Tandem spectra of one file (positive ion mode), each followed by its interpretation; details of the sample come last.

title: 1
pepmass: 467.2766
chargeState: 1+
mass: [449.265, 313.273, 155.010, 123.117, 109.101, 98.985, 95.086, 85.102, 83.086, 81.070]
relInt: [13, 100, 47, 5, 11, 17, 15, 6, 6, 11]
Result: Best ion formula, uncertain: C22H44O8P+. Class: Glycerophospholipids. RT = 10.3 min.
Annotated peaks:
- 81.070 C6H9+
- 83.086 C6H11+
- 85.102 C6H13+
- 95.086 C7H11+
- 98.985 H4O4P+
- 109.101 C8H13+
- 123.117 C9H15+
- 155.010 C3H8O5P+
- 313.273 C19H37O3+ (loss of C3H7O5P)

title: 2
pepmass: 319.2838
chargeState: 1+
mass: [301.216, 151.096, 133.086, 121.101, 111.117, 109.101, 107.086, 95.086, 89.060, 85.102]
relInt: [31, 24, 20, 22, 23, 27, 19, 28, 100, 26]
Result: Best ion formula, uncertain: C18H39O4+. RT = 10.4 min.
Annotated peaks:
- 85.102 C6H13+
- 95.086 C7H11+
- 107.086 C8H11+
- 109.101 C8H13+
- 111.117 C8H15+
- 121.101 C9H13+ (loss of C9H26O4)
- 151.096 C6H15O4+ (loss of C12H24)

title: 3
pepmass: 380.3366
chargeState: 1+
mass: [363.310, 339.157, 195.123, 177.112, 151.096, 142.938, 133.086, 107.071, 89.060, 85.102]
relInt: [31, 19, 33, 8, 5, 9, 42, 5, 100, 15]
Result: [M+NH4]+ of C20H42O5; probably 3,6,9,12-Tetraoxatetracosan-1-ol, CCCCCCCCCCCCOCCOCCOCCOCCO or a near isomer. Class: Organooxygen compounds. RT = 10.5 min.
Candidates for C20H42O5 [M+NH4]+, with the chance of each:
- 3,6,9,12-Tetraoxatetracosan-1-ol, CCCCCCCCCCCCOCCOCCOCCOCCO: 0.82
- 2-[2-[2-[2-(3-methylundecoxy)ethoxy]ethoxy]ethoxy]ethanol, CCCCCCCCC(C)CCOCCOCCOCCOCCO: 0.06
- something else: 0.12
Annotated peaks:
- 85.102 C6H13+
- 107.071 C4H11O3+
- 151.096 C6H15O4+
- 195.123 C8H19O5+ (loss of C12H27N)
- 363.310 C20H43O5+ (loss of NH3)

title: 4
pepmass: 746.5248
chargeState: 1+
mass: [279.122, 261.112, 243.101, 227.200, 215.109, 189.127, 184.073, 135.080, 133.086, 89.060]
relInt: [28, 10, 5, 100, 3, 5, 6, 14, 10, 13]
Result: C36H76NO14+; most likely C36H72O14 as [M+NH4]+. No structure assigned. RT = 10.4 min.
Candidates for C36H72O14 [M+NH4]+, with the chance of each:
- CCCCCCCCCCCC(=O)OCCOCCOCCOCCOCCOCCOCCOCCOCCOCCOCCOCCO: 0.50
- something else: 0.50
Annotated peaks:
- 89.060 C4H9O2+
- 189.127 C13H17O+
- 227.200 C14H27O2+
- 243.101 C15H15O3+
- 261.112 C15H17O4+
- 279.122 C15H19O5+

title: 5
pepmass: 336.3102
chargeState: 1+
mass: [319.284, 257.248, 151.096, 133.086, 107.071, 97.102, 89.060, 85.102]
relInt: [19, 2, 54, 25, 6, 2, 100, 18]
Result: [M+NH4]+ of C18H38O4; probably Triethylene Glycol Monododecyl Ether, CCCCCCCCCCCCOCCOCCOCCO or a near isomer. Class: Organooxygen compounds. RT = 10.4 min.
Candidates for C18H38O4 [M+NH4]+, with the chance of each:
- Triethylene Glycol Monododecyl Ether, CCCCCCCCCCCCOCCOCCOCCO: 0.72
- 2-[2-[2-(10-methylundecoxy)ethoxy]ethoxy]ethanol, CC(C)CCCCCCCCCOCCOCCOCCO: 0.06
- 2-[2-[2-(3-methylundecoxy)ethoxy]ethoxy]ethanol, CCCCCCCCC(C)CCOCCOCCOCCO: 0.05
- 2-[2-[2-(9-methylundecoxy)ethoxy]ethoxy]ethanol, CCC(C)CCCCCCCCOCCOCCOCCO: 0.04
- 2-[2-[2-(5-methylundecoxy)ethoxy]ethoxy]ethanol, CCCCCCC(C)CCCCOCCOCCOCCO: 0.03
- something else: 0.10
Annotated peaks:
- 85.102 C6H13+
- 107.071 C4H11O3+
- 151.096 C6H15O4+ (loss of C12H27N)
- 319.284 C18H39O4+ (loss of NH3)

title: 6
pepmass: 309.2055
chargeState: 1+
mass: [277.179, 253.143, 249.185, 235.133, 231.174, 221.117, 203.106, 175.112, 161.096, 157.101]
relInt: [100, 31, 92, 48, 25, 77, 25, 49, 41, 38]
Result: Best ion formula, uncertain: C18H29O4+. RT = 10.5 min.
Annotated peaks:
- 157.101 C12H13+ (loss of C6H16O4)
- 175.112 C12H15O+ (loss of C6H14O3)
- 221.117 C13H17O3+ (loss of C5H12O)
- 231.174 C16H23O+ (loss of C2H6O3)
- 235.133 C14H19O3+ (loss of C4H10O)
- 249.185 C16H25O2+ (loss of C2H4O2)
- 253.143 C14H21O4+ (loss of C4H8)
- 277.179 C17H25O3+ (loss of CH4O)

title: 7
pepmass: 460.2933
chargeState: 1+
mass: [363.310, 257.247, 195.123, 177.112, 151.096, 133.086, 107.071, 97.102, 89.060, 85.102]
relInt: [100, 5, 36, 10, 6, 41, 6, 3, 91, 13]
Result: [M+NH4]+ of C20H42O8S; probably CCCCCCCCCCCCOCCOCCOCCOCCOS(=O)(=O)O or a near isomer. Class: Organic sulfuric acids and derivatives. RT = 10.5 min.
Candidates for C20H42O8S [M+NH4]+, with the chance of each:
- CCCCCCCCCCCCOCCOCCOCCOCCOS(=O)(=O)O: 0.75
- something else: 0.25
Annotated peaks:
- 85.102 C6H13+
- 89.060 C4H9O2+
- 107.071 C4H11O3+
- 151.096 C6H15O4+
- 177.112 C8H17O4+
- 195.123 C8H19O5+
- 257.247 C16H33O2+
- 363.310 C20H43O5+ (loss of H3NO3S)

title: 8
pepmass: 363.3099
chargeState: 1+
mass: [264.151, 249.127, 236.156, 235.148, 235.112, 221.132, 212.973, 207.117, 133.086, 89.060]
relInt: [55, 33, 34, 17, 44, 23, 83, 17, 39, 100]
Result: [M+H]+ of C20H42O5; a weak lead is 3,6,9,12-Tetraoxatetracosan-1-ol, CCCCCCCCCCCCOCCOCCOCCOCCO or something close to it. Some main peaks are unassigned, so the spectrum may be mixed. RT = 10.5 min

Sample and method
Source given for the study: environmental samples
Instrument: Q Exactive
Preparation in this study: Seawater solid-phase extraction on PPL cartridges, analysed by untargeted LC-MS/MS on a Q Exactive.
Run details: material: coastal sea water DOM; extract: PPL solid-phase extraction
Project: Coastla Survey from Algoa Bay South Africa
Keywords: DOM, South Africa, Algoa Bay, Environmental Metabolomics, NTS
